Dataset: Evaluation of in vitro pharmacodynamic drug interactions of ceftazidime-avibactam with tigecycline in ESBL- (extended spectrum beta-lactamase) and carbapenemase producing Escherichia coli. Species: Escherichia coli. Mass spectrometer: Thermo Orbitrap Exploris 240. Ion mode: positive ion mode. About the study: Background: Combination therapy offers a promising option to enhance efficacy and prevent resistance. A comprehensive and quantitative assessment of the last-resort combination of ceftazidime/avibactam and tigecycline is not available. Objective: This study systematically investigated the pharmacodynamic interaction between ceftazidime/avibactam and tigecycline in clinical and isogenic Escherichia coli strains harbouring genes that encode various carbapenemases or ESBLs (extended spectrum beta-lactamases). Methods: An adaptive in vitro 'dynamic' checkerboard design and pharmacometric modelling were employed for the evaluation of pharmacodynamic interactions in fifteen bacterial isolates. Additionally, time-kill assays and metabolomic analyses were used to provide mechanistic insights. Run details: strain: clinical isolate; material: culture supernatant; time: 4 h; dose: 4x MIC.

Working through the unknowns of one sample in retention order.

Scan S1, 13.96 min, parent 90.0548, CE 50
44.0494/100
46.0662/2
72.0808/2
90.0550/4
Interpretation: Ion C3H8NO2+, likely [M+H]+ of C3H7NO2; structure open. (p = 0.83).
Assigned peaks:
- 90.0550: C3H8NO2+ precursor
- 44.0494: C2H6N+
Possible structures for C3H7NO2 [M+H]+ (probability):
- beta-Alanine, NCCC(=O)O 0.30
- Alanine, CC(N)C(=O)O 0.07
- Sarcosine, CNCC(=O)O 0.04
- other 0.59

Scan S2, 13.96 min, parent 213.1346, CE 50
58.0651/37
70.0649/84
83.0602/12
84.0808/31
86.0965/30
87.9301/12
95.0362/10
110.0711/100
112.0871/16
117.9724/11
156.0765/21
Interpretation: Ion C9H17N4O2+, likely [M+H]+ of C9H16N4O2; structure open. Likely class: Carboxylic acids and derivatives. (p = 0.71).
Assigned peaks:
- 156.0765: C6H10N3O2+
- 112.0871: C5H10N3+
- 110.0711: C5H8N3+
- 86.0965: C5H12N+
- 84.0808: C5H10N+
- 83.0602: C4H7N2+
- 70.0649: C4H8N+
- 58.0651: C3H8N+

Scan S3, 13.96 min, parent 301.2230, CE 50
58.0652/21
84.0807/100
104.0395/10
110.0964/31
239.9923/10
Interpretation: Ion formula probably C14H29N4O3+. (p = 0.64).
Assigned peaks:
- 110.0964: C7H12N+
- 84.0807: C5H10N+
- 58.0652: C3H8N+

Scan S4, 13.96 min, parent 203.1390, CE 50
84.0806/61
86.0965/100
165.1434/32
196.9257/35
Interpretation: Ion C9H19N2O3+, likely [M+H]+ of C9H18N2O3; structure open. (p = 0.73).
Assigned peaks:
- 86.0965: C5H12N+
- 84.0806: C5H10N+
Possible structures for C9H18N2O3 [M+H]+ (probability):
- Leu-ala, CC(C)CC(N)C(=O)NC(C)C(=O)O 0.15
- Ala-Ile, CCC(C)C(NC(=O)C(C)N)C(=O)O 0.03
- other 0.82

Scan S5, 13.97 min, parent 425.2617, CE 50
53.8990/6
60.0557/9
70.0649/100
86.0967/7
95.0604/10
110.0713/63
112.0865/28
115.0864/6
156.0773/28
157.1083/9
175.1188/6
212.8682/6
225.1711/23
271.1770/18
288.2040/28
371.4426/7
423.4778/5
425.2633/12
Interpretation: Tentatively CC(C)CC(NC(=O)C(N)CCCN=C(N)N)C(=O)NC(Cc1cnc[nH]1)C(=O)O or a related isomer (C18H32N8O4, [M+H]+). Likely class: Polypeptides. (p = 0.52).
Assigned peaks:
- 425.2633: C18H33N8O4+ precursor
- 271.1770: C12H23N4O3+
- 225.1711: C11H21N4O+
- 175.1188: C6H15N4O2+
- 157.1083: C6H13N4O+
- 156.0773: C6H10N3O2+
- 115.0864: C5H11N2O+
- 112.0865: C5H10N3+
- 110.0713: C5H8N3+
- 95.0604: C5H7N2+
- 86.0967: C5H12N+
- 70.0649: C4H8N+
Possible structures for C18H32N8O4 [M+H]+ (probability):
- CC(C)CC(NC(=O)C(N)CCCN=C(N)N)C(=O)NC(Cc1cnc[nH]1)C(=O)O 0.13
- CCC(C)C(NC(=O)C(N)CCCN=C(N)N)C(=O)NC(Cc1cnc[nH]1)C(=O)O 0.06
- other 0.81

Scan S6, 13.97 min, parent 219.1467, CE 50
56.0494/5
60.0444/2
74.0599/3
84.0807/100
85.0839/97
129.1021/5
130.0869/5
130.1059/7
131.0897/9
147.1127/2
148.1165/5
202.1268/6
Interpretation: By mass alone: 84.0807 C5H10N+, 56.0494 C3H6N+. Often a marker: 84.0807 (lysine or pipecolate immonium); isomers are possible. Formula: undetermined. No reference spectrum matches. The spectrum may be mixed.

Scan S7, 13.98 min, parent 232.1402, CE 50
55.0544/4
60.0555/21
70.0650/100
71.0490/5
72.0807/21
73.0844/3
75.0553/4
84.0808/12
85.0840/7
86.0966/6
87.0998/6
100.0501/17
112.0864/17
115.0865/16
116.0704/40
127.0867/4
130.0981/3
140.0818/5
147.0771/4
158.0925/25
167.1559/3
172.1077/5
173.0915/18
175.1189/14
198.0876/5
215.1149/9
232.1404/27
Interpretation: Tentatively Gly-Arg, N=C(N)NCCCC(NC(=O)CN)C(=O)O or a related isomer (C8H17N5O3, [M+H]+). Likely class: Carboxylic acids and derivatives. (p = 0.65).
Assigned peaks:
- 232.1404: C8H18N5O3+ precursor
- 175.1189: C6H15N4O2+
- 173.0915: C7H13N2O3+
- 172.1077: C7H14N3O2+
- 158.0925: C6H12N3O2+
- 140.0818: C6H10N3O+
- 116.0704: C5H10NO2+
- 115.0865: C5H11N2O+
- 112.0864: C5H10N3+
- 100.0501: C3H6N3O+
- 86.0966: C5H12N+
- 84.0808: C5H10N+
- 72.0807: C4H10N+
- 71.0490: C4H7O+
- 70.0650: C4H8N+
- 55.0544: C4H7+
Possible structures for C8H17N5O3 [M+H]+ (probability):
- Gly-Arg, N=C(N)NCCCC(NC(=O)CN)C(=O)O 0.65
- Arginylglycine, N=C(N)NCCCC(N)C(=O)NCC(=O)O 0.03
- other 0.32

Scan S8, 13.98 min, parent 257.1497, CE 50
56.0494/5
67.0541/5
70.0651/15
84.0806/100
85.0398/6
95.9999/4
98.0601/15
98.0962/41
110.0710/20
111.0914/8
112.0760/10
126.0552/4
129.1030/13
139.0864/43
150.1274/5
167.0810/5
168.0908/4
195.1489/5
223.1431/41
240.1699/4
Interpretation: Ion C12H21N2O4+, likely [M+H]+ of C12H20N2O4; structure open. Likely class: Carboxylic acids and derivatives. This scan alone may not settle the call. (p = 0.71) The spectrum may be mixed.
Assigned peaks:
- 195.1489: C11H19N2O+
- 167.0810: C8H11N2O2+
- 150.1274: C10H16N+
- 139.0864: C7H11N2O+
- 129.1030: C6H13N2O+
- 126.0552: C6H8NO2+
- 112.0760: C6H10NO+
- 111.0914: C6H11N2+
- 98.0962: C6H12N+
- 98.0601: C5H8NO+
- 85.0398: C3H5N2O+
- 84.0806: C5H10N+
- 70.0651: C4H8N+
- 67.0541: C5H7+
- 56.0494: C3H6N+
Possible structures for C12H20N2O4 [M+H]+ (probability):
- CCC(C)C(NC(=O)CN1CCCC1=O)C(=O)O 0.09
- CC(C)CC(NC(=O)C1CCCN1C=O)C(=O)O (in silico) 0.05
- CCC(C)C(NC(=O)C1CCCN1C=O)C(=O)O (in silico) 0.05
- CC(C)CC(NC(=O)CN1CCCC1=O)C(=O)O 0.03
- other 0.78

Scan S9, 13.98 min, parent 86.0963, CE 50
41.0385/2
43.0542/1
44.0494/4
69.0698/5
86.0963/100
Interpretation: Ion C5H12N+, likely [M+H]+ of C5H11N; structure open. (p = 0.74).
Assigned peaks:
- 86.0963: C5H12N+ precursor
- 69.0698: C5H9+
- 44.0494: C2H6N+
- 43.0542: C3H7+
- 41.0385: C3H5+
Possible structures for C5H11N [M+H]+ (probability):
- pentan-2-imine, CCCC(C)=N 0.14
- 2-methylbutan-1-imine, CCC(C)C=N 0.03
- other 0.83

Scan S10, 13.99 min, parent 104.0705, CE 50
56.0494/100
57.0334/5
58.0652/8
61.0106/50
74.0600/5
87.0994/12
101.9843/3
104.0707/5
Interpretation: Ion C4H10NO2+, likely [M+H]+ of C4H9NO2; structure open. (p = 0.85).
Assigned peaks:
- 104.0707: C4H10NO2+ precursor
- 74.0600: C3H8NO+
- 58.0652: C3H8N+
- 57.0334: C3H5O+
- 56.0494: C3H6N+
Possible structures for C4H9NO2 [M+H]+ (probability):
- (3-aminooxetan-3-yl)methanol, NC1(CO)COC1 0.11
- other 0.89

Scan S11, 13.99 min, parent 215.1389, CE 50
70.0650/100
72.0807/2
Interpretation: [M+H]+ of C10H18N2O3; probably H-Pro-Val-OH, CC(C)C(NC(=O)C1CCCN1)C(=O)O or a near isomer. Likely class: Carboxylic acids and derivatives. (p = 0.78).
Assigned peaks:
- 70.0650: C4H8N+
Possible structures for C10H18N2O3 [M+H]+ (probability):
- H-Pro-Val-OH, CC(C)C(NC(=O)C1CCCN1)C(=O)O 0.78
- other 0.22

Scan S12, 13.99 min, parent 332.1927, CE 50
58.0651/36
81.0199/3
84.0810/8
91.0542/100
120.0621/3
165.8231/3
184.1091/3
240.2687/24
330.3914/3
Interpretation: By mass alone: 91.0542 C7H7+, 84.0810 C5H10N+, 58.0651 C3H8N+. Often a marker: 91.0542 (benzyl or tropylium); isomers are possible. Formula: undetermined. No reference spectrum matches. The spectrum may be mixed.

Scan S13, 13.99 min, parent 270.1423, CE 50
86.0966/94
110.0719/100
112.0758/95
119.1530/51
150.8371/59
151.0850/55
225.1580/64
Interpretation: Ion formula probably C10H21N3NaO4+. Likely class: Carboxylic acids and derivatives. This scan alone may not settle the call. (p = 0.83).
Assigned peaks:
- 151.0850: C6H12N2NaO+
- 112.0758: C6H10NO+
- 110.0719: C5H8N3+
- 86.0966: C5H12N+
Possible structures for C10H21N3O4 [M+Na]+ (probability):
- Lysyl threonine, CC(O)C(NC(=O)C(N)CCCCN)C(=O)O 0.10
- other 0.90

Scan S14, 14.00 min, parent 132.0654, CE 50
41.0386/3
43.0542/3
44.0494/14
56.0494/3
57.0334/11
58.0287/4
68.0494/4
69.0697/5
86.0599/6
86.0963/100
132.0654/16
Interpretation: Ion formula C5H10NO3+; adduct and structure open. Much of the strong signal is not assigned to this ion. The spectrum may be mixed.

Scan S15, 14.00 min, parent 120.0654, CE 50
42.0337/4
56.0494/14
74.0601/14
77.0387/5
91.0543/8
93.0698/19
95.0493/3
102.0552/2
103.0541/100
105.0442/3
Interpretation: Ion formula C4H10NO3+; adduct and structure open. The spectrum may be mixed.

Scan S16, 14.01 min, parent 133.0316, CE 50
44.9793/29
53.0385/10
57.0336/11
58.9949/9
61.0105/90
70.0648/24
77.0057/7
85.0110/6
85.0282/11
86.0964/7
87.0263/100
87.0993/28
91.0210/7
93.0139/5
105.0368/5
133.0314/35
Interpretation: Precursor loses CH2O2 to 87.0263. By mass alone: 85.0282 C4H5O2+, 57.0336 C3H5O+, 53.0385 C4H5+. Formula: undetermined. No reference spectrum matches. The spectrum may be mixed.
